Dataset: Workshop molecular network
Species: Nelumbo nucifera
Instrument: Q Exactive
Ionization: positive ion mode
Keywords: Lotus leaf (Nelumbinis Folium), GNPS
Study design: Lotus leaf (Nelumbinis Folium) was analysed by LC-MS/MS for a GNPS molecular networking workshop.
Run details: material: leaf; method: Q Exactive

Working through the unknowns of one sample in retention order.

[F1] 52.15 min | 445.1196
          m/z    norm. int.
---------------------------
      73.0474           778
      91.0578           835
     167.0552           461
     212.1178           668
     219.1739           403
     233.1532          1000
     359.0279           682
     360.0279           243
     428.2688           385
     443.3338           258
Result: Ion formula probably C23H20F3N2O2S+. This ion alone may not settle the call.

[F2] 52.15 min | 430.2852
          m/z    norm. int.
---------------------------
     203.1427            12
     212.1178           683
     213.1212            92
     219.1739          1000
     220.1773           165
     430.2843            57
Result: Ion formula probably C28H36N3O+.
Possible structures for C28H35N3O [M+H]+ (probability): CC(C)(C)c1cc(CNC(=Nc2ccccc2)Nc2ccccc2)cc(C(C)(C)C)c1O (in silico) (0.13) | none of these (0.87)
Fragment ions: m/z 212.1178 C13H14N3+ | m/z 219.1739 C15H23O+ | m/z 430.2843 C28H36N3O+ (precursor)

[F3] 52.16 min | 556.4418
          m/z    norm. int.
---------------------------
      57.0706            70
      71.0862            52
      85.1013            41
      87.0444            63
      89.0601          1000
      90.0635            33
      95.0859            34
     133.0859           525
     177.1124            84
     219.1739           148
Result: [M+NH4]+ of C28H58O9; a weak lead is Octaethylene glycol monododecyl ether, CCCCCCCCCCCCOCCOCCOCCOCCOCCOCCOCCOCCO or something close to it.
Possible structures for C28H58O9 [M+NH4]+ (probability): Octaethylene glycol monododecyl ether, CCCCCCCCCCCCOCCOCCOCCOCCOCCOCCOCCOCCO (0.39) | none of these (0.61)
Fragment ions: m/z 57.0706 C4H9+ | m/z 71.0862 C5H11+ | m/z 85.1013 C6H13+ | m/z 87.0444 C4H7O2+ | m/z 89.0601 C4H9O2+ | m/z 133.0859 C6H13O3+ | m/z 177.1124 C8H17O4+ | m/z 219.1739 C15H23O+

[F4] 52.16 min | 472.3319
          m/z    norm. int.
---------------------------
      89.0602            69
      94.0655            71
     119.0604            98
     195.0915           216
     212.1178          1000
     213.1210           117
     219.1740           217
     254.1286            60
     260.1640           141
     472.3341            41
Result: Ion formula probably C31H42N3O+.
Fragment ions: m/z 94.0655 C6H8N+ | m/z 119.0604 C7H7N2+ | m/z 195.0915 C13H11N2+ | m/z 212.1178 C13H14N3+ | m/z 219.1740 C15H23O+ | m/z 254.1286 C15H16N3O+ | m/z 472.3341 C31H42N3O+ (precursor)

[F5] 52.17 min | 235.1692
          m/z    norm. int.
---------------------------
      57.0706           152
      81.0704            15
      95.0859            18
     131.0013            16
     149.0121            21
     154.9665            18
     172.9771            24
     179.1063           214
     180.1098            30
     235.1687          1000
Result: [M+H]+ of C15H22O2; a weak lead is 3,5-Ditert-butyl-4-hydroxybenzaldehyde, CC(C)(C)c1cc(C=O)cc(C(C)(C)C)c1O or something close to it.
Possible structures for C15H22O2 [M+H]+ (probability): 3,5-Ditert-butyl-4-hydroxybenzaldehyde, CC(C)(C)c1cc(C=O)cc(C(C)(C)C)c1O (0.40) | 3,5-Di-tert-butylsalicylaldehyde, CC(C)(C)c1cc(C=O)c(O)c(C(C)(C)C)c1 (0.06) | none of these (0.54)
Fragment ions: m/z 57.0706 C4H9+ | m/z 81.0704 C6H9+ | m/z 95.0859 C7H11+ | m/z 179.1063 C11H15O2+ (C4H8 lost) | m/z 235.1687 C15H23O2+ (precursor)

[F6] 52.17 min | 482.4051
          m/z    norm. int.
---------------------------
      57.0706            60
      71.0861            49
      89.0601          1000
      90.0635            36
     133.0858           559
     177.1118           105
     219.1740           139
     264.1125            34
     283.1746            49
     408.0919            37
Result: C25H56NO7+; most likely C25H52O7 as [M+NH4]+. No structure assigned.
Possible structures for C25H52O7 [M+NH4]+ (probability): CCCCCCCCCCCCCOCCOCCOCCOCCOCCOCCO (0.14) | CCCCCCCCCCCC(C)OCCOCCOCCOCCOCCOCCO (in silico) (0.08) | none of these (0.78)
Fragment ions: m/z 57.0706 C4H9+ | m/z 71.0861 C5H11+ | m/z 219.1740 C15H23O+ | m/z 283.1746 C12H27O7+

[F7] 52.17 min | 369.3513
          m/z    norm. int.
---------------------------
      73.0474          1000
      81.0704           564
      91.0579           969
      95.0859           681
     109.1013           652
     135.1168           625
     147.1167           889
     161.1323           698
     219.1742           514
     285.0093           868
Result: The ion is C27H45+.
Fragment ions: m/z 81.0704 C6H9+ | m/z 95.0859 C7H11+ | m/z 109.1013 C8H13+ | m/z 135.1168 C10H15+ | m/z 147.1167 C11H15+ | m/z 161.1323 C12H17+

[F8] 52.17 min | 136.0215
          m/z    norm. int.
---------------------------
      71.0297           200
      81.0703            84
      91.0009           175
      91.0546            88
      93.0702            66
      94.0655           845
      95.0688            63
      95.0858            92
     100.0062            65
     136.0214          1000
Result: Ion formula probably C7H6NS+. This spectrum alone may not be enough to confirm it. Some main peaks are unassigned, so the spectrum may be mixed.

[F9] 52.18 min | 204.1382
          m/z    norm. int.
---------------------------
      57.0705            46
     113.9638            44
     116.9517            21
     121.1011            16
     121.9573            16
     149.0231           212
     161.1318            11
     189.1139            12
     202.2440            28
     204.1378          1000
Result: Ion formula probably C13H18NO+.

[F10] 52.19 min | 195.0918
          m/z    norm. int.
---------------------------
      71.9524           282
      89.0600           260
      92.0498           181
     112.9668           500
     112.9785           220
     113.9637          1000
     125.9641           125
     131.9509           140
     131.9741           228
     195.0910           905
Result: Likely inorganic or metal-containing ion.

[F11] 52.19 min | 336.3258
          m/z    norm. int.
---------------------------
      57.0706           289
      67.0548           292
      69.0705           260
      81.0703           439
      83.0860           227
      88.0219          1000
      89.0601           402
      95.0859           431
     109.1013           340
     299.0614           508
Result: The ion is C22H42NO+.
Fragment ions: m/z 57.0706 C4H9+ | m/z 67.0548 C5H7+ | m/z 69.0705 C5H9+ | m/z 81.0703 C6H9+ | m/z 83.0860 C6H11+ | m/z 95.0859 C7H11+ | m/z 109.1013 C8H13+

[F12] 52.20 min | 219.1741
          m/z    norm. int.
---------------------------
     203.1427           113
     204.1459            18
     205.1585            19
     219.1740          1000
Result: C15H23O+; most likely C15H22O as [M+H]+. No structure assigned.
Fragment ions: m/z 203.1427 C14H19O+ (CH4 lost) | m/z 205.1585 C14H21O+ (CH2 lost) | m/z 219.1740 C15H23O+ (precursor)

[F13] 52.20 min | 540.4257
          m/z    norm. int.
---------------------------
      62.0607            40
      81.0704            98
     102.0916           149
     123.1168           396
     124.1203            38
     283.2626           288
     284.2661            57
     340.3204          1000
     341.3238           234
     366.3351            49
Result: C31H58NO6+; most likely C31H57NO6 as [M+H]+. No structure assigned.
Possible structures for C31H57NO6 [M+H]+ (probability): CCCCCCCCCCCCCCCC(=O)OCCN1C(C)(C)CC(OC(=O)CCC(=O)O)CC1(C)C (in silico) (0.23) | none of these (0.77)
Fragment ions: m/z 81.0704 C6H9+ | m/z 102.0916 C5H12NO+ | m/z 123.1168 C9H15+ | m/z 283.2626 C18H35O2+ | m/z 340.3204 C21H42NO2+

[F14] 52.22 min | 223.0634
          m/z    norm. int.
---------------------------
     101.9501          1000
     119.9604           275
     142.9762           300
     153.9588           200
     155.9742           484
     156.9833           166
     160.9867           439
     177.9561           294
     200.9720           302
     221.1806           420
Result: Reads as iron adduct ion (FeC8H18NONa+).

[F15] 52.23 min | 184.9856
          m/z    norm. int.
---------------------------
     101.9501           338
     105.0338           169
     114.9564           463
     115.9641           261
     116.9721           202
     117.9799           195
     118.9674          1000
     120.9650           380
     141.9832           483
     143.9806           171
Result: Likely inorganic or metal-containing ion.

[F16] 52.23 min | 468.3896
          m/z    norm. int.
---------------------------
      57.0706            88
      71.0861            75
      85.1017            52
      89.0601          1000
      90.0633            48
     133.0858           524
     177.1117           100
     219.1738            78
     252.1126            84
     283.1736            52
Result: C24H54NO7+; most likely C24H50O7 as [M+NH4]+. No structure assigned. Likely class: Organooxygen compounds.
Possible structures for C24H50O7 [M+NH4]+ (probability): Hexaethylene glycol monododecyl ether, CCCCCCCCCCCCOCCOCCOCCOCCOCCOCCO (0.32) | none of these (0.68)
Fragment ions: m/z 57.0706 C4H9+ | m/z 71.0861 C5H11+ | m/z 85.1017 C6H13+ | m/z 219.1738 C15H23O+

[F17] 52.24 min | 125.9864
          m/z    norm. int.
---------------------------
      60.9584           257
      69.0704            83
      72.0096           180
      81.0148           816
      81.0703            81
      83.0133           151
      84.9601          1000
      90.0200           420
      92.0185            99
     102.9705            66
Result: No formula scored well. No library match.

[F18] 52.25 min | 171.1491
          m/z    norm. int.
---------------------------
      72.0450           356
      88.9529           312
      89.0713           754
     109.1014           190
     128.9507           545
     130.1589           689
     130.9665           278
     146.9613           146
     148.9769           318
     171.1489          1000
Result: C9H19N2O+; most likely C9H18N2O as [M+H]+. No structure assigned.

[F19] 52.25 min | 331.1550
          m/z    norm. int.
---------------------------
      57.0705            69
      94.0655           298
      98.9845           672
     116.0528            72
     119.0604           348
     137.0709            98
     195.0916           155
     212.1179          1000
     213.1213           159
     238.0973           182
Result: Ion formula probably C20H19N4O+.
Possible structures for C20H18N4O [M+H]+ (probability): 1-(N,N'-diphenylcarbamimidoyl)-3-phenylurea, O=C(NC(=Nc1ccccc1)Nc1ccccc1)Nc1ccccc1 (0.34) | none of these (0.66)
Fragment ions: m/z 57.0705 C4H9+ | m/z 94.0655 C6H8N+ | m/z 119.0604 C7H7N2+ | m/z 137.0709 C7H9N2O+ | m/z 195.0916 C13H11N2+ | m/z 212.1179 C13H14N3+ | m/z 238.0973 C14H12N3O+ (C6H7N lost)

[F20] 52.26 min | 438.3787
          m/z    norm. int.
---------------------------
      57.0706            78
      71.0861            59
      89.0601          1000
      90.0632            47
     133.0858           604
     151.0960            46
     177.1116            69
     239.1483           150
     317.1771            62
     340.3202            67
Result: C23H52NO6+; most likely C23H48O6 as [M+NH4]+. No structure assigned.
Possible structures for C23H48O6 [M+NH4]+ (probability): 2-[2-[2-[2-(2-tridecoxyethoxy)ethoxy]ethoxy]ethoxy]ethanol, CCCCCCCCCCCCCOCCOCCOCCOCCOCCO (0.13) | CCCCCCCCCCCC(C)OCCOCCOCCOCCOCCO (in silico) (0.08) | CCCCCCCC(CCCCC)OCCOCCOCCOCCOCCO (0.03) | none of these (0.76)
Fragment ions: m/z 57.0706 C4H9+ | m/z 71.0861 C5H11+ | m/z 151.0960 C6H15O4+ | m/z 239.1483 C10H23O6+

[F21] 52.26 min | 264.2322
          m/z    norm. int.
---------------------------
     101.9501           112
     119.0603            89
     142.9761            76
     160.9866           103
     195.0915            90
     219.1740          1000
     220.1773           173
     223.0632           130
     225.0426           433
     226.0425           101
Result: Ion formula probably C17H30NO+. Some main peaks are unassigned, so the spectrum may be mixed.

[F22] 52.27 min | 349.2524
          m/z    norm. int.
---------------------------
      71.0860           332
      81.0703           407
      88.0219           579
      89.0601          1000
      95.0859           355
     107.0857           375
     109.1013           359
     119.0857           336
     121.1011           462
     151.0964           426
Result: By mass alone: 121.1011 C9H13+, 119.0857 C9H11+, 109.1013 C8H13+, 107.0857 C8H11+, 95.0859 C7H11+, 89.0601 C4H9O2+, 81.0703 C6H9+, 71.0860 C5H11+. Commonly read as 89.0601 (polyethylene glycol unit), though other structures fit. No formula scored well. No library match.

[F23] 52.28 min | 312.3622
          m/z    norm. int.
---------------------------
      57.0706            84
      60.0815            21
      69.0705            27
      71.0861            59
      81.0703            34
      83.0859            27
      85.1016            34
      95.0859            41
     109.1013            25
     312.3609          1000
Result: By mass alone: 109.1013 C8H13+, 95.0859 C7H11+, 85.1016 C6H13+, 83.0859 C6H11+, 81.0703 C6H9+, 71.0861 C5H11+. No formula scored well. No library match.

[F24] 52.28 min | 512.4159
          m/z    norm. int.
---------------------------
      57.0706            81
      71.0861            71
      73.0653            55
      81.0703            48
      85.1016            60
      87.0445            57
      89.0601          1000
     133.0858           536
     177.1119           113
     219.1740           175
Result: Ion formula probably C26H58NO8+.
Possible structures for C26H54O8 [M+NH4]+ (probability): Dodecylheptaglycol, CCCCCCCCCCCCOCCOCCOCCOCCOCCOCCOCCO (0.36) | none of these (0.64)
Fragment ions: m/z 57.0706 C4H9+ | m/z 71.0861 C5H11+ | m/z 73.0653 C4H9O+ | m/z 81.0703 C6H9+ | m/z 85.1016 C6H13+ | m/z 87.0445 C4H7O2+ | m/z 89.0601 C4H9O2+ | m/z 133.0858 C6H13O3+ | m/z 177.1119 C8H17O4+ | m/z 219.1740 C15H23O+

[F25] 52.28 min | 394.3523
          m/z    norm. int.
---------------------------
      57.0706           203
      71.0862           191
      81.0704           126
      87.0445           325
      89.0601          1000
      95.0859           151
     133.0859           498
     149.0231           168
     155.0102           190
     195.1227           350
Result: Ion formula probably C21H48NO5+.
Possible structures for C21H44O5 [M+NH4]+ (probability): 2-[2-[2-(2-tridecoxyethoxy)ethoxy]ethoxy]ethanol, CCCCCCCCCCCCCOCCOCCOCCOCCO (0.30) | 2-[2-[2-(2-tridecan-6-yloxyethoxy)ethoxy]ethoxy]ethanol, CCCCCCCC(CCCCC)OCCOCCOCCOCCO (0.03) | none of these (0.67)
Fragment ions: m/z 57.0706 C4H9+ | m/z 71.0862 C5H11+ | m/z 81.0704 C6H9+ | m/z 87.0445 C4H7O2+ | m/z 95.0859 C7H11+ | m/z 195.1227 C8H19O5+

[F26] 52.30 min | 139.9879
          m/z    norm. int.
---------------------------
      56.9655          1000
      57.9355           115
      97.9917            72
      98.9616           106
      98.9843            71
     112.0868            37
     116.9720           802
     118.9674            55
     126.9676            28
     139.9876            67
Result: Likely inorganic or metal-containing ion.

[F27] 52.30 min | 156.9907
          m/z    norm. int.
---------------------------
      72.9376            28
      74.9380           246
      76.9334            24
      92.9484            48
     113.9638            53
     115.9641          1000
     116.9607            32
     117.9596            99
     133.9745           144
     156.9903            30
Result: Likely inorganic or metal-containing ion.

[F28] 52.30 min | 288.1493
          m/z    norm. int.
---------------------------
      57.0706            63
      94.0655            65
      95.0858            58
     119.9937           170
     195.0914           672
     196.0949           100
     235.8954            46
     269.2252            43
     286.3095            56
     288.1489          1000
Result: [M+H]+ of C19H17N3; a weak lead is Triphenylguanidine, c1ccc(N=C(Nc2ccccc2)Nc2ccccc2)cc1 or something close to it.
Possible structures for C19H17N3 [M+H]+ (probability): Triphenylguanidine, c1ccc(N=C(Nc2ccccc2)Nc2ccccc2)cc1 (0.12) | C.I. Basic Red 9, N=C1C=CC(=C(c2ccc(N)cc2)c2ccc(N)cc2)C=C1 (0.06) | none of these (0.82)
Fragment ions: m/z 57.0706 C4H9+ | m/z 94.0655 C6H8N+ | m/z 95.0858 C7H11+ | m/z 195.0914 C13H11N2+ (C6H7N lost) | m/z 288.1489 C19H18N3+ (precursor)

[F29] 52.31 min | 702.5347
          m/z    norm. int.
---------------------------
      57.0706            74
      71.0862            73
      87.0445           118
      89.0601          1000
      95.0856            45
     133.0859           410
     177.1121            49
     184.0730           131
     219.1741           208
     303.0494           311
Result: By mass alone: 133.0859 C6H13O3+, 89.0601 C4H9O2+, 87.0445 C4H7O2+. Commonly read as 133.0859 (polyethylene glycol unit), 89.0601 (polyethylene glycol unit), though other structures fit. No formula scored well. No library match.

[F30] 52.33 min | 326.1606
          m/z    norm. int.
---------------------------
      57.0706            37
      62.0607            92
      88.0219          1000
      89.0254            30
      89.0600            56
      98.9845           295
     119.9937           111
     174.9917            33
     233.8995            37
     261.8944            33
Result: [M+H]+ of C17H27NOS2; a weak lead is CN(C)C(=S)Sc1cc(C(C)(C)C)c(O)c(C(C)(C)C)c1 or something close to it.
Possible structures for C17H27NOS2 [M+H]+ (probability): CN(C)C(=S)Sc1cc(C(C)(C)C)c(O)c(C(C)(C)C)c1 (0.28) | none of these (0.72)
Fragment ions: m/z 62.0607 C2H8NO+ | m/z 88.0219 C3H6NS+ | m/z 119.9937 C3H6NS2+
